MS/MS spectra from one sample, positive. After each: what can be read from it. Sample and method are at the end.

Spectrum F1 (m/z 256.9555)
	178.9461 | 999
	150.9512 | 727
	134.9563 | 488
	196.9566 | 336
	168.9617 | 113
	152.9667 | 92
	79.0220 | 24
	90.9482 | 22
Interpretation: Likely inorganic or metal-containing ion. RT 1.2 min.

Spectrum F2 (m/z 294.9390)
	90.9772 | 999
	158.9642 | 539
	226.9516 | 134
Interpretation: Likely inorganic or metal-containing ion. RT 1.1 min.

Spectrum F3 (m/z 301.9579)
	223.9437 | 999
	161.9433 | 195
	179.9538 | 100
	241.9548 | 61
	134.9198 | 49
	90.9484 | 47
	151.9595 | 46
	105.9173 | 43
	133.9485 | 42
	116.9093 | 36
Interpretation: Likely inorganic or metal-containing ion. RT 1.3 min.

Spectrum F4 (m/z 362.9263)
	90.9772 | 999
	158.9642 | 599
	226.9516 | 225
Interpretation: Likely inorganic or metal-containing ion. RT 1.1 min.

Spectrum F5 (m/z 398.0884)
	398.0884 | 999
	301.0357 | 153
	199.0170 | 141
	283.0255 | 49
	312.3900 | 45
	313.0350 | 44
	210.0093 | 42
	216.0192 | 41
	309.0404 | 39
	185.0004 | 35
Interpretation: Not annotated. RT 0.9 min.

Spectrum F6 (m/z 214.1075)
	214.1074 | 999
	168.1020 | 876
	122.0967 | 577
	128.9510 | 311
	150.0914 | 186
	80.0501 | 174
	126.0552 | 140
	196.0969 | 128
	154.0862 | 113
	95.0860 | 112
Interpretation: Likely kainic acid, C=C(C)C1CNC(C(=O)O)C1CC(=O)O or a close isomer (C10H15NO4, [M+H]+). Class: Carboxylic acids and derivatives. RT 1.0 min.
Possible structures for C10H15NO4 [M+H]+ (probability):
- kainic acid, C=C(C)C1CNC(C(=O)O)C1CC(=O)O, p=0.36
- CC1(C)OC(=O)CC2C(C(=O)O)NCC21, p=0.08
- not listed, p=0.56
Annotated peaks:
- 80.0501 C5H6N+
- 95.0860 C7H11+
- 122.0967 C8H12N+ (loss of C2H4O4)
- 126.0552 C6H8NO2+ (loss of C4H8O2)
- 150.0914 C9H12NO+ (loss of CH2O2 + H2O)
- 154.0862 C8H12NO2+ (loss of C2H4O2)
- 168.1020 C9H14NO2+ (loss of CH2O2)
- 196.0969 C10H14NO3+ (loss of H2O)
- 214.1074 precursor

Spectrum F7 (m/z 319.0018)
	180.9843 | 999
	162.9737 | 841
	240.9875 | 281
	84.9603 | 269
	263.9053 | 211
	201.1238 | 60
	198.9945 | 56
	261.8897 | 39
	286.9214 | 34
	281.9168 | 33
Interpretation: Likely inorganic or metal-containing ion. RT 1.2 min.

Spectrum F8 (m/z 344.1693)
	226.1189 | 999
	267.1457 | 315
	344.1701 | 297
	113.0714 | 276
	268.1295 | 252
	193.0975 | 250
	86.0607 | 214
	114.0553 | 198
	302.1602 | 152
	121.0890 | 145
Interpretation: Mass differences fit C2H2O to 302.1602. Fragments with one fitting formula: 114.0553 C5H8NO2+, 113.0714 C5H9N2O+. RT 3.0 min.

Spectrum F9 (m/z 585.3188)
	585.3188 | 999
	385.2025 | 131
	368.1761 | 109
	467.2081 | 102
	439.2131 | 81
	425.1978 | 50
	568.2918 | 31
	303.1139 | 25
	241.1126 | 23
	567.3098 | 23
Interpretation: Mass differences fit NH3 to 568.2918, H2O to 567.3098. RT 2.6 min.

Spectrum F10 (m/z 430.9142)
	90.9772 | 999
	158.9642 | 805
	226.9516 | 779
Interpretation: Probably not a sample metabolite as such: salt cluster ion, C6H6O12Na7+. RT 1.2 min.

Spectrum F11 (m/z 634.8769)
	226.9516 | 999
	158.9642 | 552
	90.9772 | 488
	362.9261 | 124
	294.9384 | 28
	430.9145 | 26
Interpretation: Likely inorganic or metal-containing ion. RT 1.1 min.

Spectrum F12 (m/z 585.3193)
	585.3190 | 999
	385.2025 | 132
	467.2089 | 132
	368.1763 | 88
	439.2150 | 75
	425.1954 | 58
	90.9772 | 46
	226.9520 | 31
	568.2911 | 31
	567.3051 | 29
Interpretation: Tentative formulas, best first: C36H42N4NaO2+ (62% of fragment height). RT 1.1 min.

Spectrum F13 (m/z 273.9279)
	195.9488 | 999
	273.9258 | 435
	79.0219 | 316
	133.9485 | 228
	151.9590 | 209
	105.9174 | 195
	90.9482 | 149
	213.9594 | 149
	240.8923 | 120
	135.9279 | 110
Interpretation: Likely inorganic or metal-containing ion. RT 1.3 min.

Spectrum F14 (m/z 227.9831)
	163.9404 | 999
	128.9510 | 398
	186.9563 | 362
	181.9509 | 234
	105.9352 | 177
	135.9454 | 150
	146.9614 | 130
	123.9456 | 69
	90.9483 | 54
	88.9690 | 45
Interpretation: Likely inorganic or metal-containing ion. RT 0.0 min.

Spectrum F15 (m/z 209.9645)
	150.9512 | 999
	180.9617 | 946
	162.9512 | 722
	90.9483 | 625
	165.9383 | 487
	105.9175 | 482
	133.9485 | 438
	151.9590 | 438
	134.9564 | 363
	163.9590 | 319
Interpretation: Likely inorganic or metal-containing ion. RT 1.3 min.

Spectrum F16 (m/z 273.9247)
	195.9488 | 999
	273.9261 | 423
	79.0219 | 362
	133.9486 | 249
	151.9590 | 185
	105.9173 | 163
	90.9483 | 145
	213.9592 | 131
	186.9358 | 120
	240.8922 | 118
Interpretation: Likely inorganic or metal-containing ion. RT 1.2 min.

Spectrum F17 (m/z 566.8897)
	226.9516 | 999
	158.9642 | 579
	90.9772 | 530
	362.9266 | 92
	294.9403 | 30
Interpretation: Likely inorganic or metal-containing ion. RT 1.1 min.

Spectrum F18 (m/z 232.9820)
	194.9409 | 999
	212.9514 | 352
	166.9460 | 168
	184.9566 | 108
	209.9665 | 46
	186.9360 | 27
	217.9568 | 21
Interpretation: Likely inorganic or metal-containing ion. RT 1.9 min.

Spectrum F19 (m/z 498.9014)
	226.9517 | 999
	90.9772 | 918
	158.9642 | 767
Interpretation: Probably not a sample metabolite as such: salt cluster ion, C7H3O10F6Na6+. RT 1.1 min.

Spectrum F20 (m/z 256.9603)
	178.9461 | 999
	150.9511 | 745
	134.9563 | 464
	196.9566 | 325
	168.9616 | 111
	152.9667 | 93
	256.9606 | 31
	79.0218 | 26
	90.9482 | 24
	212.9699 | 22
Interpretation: Likely inorganic or metal-containing ion. RT 1.2 min.

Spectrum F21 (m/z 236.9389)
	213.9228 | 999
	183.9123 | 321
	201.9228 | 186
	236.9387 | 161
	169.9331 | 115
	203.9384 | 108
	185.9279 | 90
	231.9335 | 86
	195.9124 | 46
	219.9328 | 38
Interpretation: Likely inorganic or metal-containing ion. RT 0.6 min.

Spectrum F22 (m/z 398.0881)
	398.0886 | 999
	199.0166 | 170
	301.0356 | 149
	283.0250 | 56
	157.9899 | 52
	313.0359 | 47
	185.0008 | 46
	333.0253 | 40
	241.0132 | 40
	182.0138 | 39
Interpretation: No annotation. RT 3.1 min.

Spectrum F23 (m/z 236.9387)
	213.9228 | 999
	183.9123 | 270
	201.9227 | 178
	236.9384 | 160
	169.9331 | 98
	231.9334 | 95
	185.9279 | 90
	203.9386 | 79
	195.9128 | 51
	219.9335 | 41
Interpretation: Likely inorganic or metal-containing ion. RT 1.9 min.

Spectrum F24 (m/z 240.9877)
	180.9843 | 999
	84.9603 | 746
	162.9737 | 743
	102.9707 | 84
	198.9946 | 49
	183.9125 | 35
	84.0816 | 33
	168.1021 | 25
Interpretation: Likely inorganic or metal-containing ion. RT 1.3 min.

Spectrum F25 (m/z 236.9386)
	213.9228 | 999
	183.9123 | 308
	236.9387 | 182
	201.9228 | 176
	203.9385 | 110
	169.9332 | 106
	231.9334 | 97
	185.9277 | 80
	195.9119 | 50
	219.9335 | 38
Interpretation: Likely inorganic or metal-containing ion. RT 2.7 min.

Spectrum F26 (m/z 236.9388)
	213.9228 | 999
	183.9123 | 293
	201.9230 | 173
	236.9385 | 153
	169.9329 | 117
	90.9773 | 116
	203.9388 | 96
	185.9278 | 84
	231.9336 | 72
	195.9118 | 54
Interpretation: Likely inorganic or metal-containing ion. RT 1.1 min.

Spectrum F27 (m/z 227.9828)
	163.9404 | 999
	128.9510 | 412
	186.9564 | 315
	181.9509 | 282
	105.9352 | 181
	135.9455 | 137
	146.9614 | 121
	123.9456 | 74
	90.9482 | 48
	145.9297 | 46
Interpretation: Likely inorganic or metal-containing ion. RT 2.8 min.

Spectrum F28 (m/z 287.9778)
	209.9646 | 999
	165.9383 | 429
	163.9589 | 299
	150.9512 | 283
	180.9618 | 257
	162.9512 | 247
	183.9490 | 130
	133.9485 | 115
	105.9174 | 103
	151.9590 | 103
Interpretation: Likely inorganic or metal-containing ion. RT 1.2 min.

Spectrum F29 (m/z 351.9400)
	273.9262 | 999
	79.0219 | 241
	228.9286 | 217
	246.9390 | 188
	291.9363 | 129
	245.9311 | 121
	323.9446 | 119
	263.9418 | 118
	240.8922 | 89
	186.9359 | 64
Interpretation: Likely inorganic or metal-containing ion. RT 1.2 min.

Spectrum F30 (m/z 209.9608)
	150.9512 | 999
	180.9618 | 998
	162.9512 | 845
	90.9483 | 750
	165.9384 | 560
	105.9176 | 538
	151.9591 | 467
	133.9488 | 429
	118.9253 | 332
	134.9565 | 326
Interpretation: Likely inorganic or metal-containing ion. RT 1.3 min.

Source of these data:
Acquired on: Q Exactive
Dose: 100 uM iron
Material: siderophore standard mixture
Run type: standard
Dataset: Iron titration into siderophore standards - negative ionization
